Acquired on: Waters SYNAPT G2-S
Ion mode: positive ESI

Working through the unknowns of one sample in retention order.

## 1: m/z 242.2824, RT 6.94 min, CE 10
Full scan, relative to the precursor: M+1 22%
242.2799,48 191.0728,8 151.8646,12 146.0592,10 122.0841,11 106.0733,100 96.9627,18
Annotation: Tentative composition C16H36N+. Much of the strong signal is not assigned to this ion.

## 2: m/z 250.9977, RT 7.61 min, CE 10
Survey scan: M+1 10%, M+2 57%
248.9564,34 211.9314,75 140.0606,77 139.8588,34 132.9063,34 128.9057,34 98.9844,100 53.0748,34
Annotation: Tentative composition C6H14Cl2O4P+.

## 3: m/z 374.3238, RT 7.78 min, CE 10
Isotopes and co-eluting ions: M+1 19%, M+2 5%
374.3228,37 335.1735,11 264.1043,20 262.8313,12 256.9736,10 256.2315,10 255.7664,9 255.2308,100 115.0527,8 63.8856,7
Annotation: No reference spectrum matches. Formula candidates: C21H44NO4+ 0.34.

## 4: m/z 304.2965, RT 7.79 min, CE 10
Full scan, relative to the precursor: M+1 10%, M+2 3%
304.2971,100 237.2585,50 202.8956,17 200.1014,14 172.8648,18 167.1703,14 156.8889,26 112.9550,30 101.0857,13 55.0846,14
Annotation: Tentative composition C21H38N+. This scan alone may not settle the call.

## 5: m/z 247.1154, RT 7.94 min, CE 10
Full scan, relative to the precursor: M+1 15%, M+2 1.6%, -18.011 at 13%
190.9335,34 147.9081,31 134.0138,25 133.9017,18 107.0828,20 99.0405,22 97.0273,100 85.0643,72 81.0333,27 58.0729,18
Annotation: The ion is C11H19O6+. This scan alone may not settle the call.

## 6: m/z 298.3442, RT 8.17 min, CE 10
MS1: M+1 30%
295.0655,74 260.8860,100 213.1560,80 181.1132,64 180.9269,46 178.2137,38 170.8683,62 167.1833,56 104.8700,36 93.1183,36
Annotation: Tentative composition C20H44N+. This scan alone may not settle the call. Much of the strong signal is not assigned to this ion.

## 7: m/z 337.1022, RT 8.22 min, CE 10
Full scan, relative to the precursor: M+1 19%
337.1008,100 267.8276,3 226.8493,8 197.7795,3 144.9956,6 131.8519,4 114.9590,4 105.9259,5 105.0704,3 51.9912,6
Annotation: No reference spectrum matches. No confident formula.

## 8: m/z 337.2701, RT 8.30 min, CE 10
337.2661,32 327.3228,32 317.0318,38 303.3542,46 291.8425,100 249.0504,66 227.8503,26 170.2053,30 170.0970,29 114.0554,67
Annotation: Tentative composition C21H37O3+. This scan alone may not settle the call. Much of the strong signal is not assigned to this ion. The spectrum may be mixed.

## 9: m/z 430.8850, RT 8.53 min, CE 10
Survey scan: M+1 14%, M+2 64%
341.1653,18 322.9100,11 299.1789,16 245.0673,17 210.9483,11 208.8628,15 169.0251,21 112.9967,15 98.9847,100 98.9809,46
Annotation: Likely inorganic or metal-containing ion. This scan alone may not settle the call.

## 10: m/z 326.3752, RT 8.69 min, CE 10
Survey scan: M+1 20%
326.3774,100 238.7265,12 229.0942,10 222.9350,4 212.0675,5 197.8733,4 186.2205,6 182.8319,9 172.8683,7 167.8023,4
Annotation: Tentative composition C22H48N+.

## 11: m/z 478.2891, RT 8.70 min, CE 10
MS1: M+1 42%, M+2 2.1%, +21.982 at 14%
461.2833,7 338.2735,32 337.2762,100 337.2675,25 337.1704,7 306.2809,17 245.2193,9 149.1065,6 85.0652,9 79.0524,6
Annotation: Tentative composition C23H45NO7P+. This scan alone may not settle the call.

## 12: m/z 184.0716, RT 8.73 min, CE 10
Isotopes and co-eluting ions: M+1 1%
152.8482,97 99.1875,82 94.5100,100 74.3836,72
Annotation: Tentative composition C5H15NO4P+. This scan alone may not settle the call. Much of the strong signal is not assigned to this ion.

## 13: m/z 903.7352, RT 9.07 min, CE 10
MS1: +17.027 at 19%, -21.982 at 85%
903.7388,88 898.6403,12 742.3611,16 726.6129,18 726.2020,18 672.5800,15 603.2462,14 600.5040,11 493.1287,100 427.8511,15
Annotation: Tentative composition C59H99O6+. This scan alone may not settle the call. Much of the strong signal is not assigned to this ion.

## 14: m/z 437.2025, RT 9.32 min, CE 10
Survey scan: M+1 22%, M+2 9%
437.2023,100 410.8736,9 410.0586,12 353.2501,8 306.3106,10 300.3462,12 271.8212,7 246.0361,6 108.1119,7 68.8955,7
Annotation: Tentative composition C18H39KO7P+. This ion alone may not settle the call.

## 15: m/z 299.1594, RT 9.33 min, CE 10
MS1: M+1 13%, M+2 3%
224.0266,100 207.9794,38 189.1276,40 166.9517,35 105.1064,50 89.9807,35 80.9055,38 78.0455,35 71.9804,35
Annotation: Tentative composition C12H28O6P+. May be an in-source fragment. Much of the strong signal is not assigned to this ion.

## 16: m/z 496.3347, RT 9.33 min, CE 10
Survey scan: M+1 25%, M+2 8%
496.3346,100(C24H51NO7P+ precursor) 386.3189,13 359.2959,22 184.0683,32 183.1896,11 180.9723,25 177.9886,39(C4H5NO5P+) 163.0159,22(C5H8O4P+) 86.0968,18(C5H12N+) 65.0330,9
Annotation: Tentative composition C24H51NO7P+.

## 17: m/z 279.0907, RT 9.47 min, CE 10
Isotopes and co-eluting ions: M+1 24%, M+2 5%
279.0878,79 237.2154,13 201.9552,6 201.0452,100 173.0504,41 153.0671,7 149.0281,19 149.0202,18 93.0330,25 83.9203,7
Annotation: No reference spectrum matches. Formula candidates: C10H20N2O3PS+ 0.19. Losses from the precursor: C6H6 to 201.0452.

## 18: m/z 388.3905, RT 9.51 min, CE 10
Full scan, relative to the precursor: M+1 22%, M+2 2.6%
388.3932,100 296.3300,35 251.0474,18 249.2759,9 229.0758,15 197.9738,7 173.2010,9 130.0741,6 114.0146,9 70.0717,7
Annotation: Tentatively N-Benzyldimethylstearyl ammonium, CCCCCCCCCCCCCCCCCC[N+](C)(C)Cc1ccccc1 or a related isomer (C27H50N, [M]+).

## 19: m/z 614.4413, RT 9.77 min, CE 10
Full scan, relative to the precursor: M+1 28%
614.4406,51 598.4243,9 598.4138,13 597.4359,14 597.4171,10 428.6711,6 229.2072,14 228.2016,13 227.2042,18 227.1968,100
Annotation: Tentative composition C30H64NO11+. This spectrum alone may not be enough to confirm it. Much of the strong signal is not assigned to this ion.

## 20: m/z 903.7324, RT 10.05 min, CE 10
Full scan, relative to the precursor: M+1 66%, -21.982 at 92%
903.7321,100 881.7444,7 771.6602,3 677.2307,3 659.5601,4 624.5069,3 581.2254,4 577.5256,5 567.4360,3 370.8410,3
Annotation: The ion is C57H100NaO6+. This ion alone may not settle the call.

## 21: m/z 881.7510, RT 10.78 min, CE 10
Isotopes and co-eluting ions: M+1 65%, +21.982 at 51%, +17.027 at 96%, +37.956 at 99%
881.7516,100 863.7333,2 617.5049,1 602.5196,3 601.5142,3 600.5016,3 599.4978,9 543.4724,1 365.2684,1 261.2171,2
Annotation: C57H101O6+; most likely C57H100O6 as [M+H]+. No structure assigned.

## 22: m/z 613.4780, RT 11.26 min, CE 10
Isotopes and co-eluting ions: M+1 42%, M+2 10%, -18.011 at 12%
613.4775,100(C39H65O5+ precursor) 596.4718,2 595.4676,3(C39H63O4+ (H2O lost)) 521.4283,2 337.2700,2 335.2556,3(C21H35O3+) 333.2420,2(C21H33O3+) 261.2192,2(C18H29O+) 259.2036,2(C18H27O+) 133.1020,1
Annotation: C39H65O5+; most likely C39H64O5 as [M+H]+. No structure assigned. Class: Glycerolipids.

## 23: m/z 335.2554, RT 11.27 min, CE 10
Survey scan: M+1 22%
335.2574,100(C21H35O3+ precursor) 266.1060,8 261.2216,7(C18H29O+ (C3H6O2 lost)) 177.1601,9 137.0968,6 109.0997,9 107.0846,16(C8H11+) 105.0691,9(C8H9+) 95.0854,29(C7H11+) 81.0689,9(C6H9+)
Annotation: Tentative composition C21H35O3+.
Candidates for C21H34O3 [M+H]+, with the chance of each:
CC(O)C1CCC2C3CCC4CC(O)CCC4(C)C3CC(=O)C12C 5%
COCC1CC2(C)C(CCC3C4CCC(O)C4(C)CCC32)CC1=O 4%
CC12CCC(O)CC1CCC1C2CCC2(C)C1CCC21OCCO1 3%
other 88%

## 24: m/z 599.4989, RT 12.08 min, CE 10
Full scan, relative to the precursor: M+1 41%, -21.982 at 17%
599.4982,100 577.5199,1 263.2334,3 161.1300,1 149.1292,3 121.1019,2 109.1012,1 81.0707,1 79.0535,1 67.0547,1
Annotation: Tentative composition C39H67O4+.

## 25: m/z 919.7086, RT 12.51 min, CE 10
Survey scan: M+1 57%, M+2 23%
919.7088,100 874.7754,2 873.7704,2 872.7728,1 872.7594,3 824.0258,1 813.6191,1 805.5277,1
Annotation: Tentative composition C57H100KO6+. This ion alone may not settle the call.

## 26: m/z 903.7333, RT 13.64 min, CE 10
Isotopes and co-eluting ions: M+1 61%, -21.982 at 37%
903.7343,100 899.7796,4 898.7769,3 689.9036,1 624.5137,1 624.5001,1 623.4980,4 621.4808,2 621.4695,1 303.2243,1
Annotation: The ion is C57H100NaO6+. This scan alone may not settle the call.
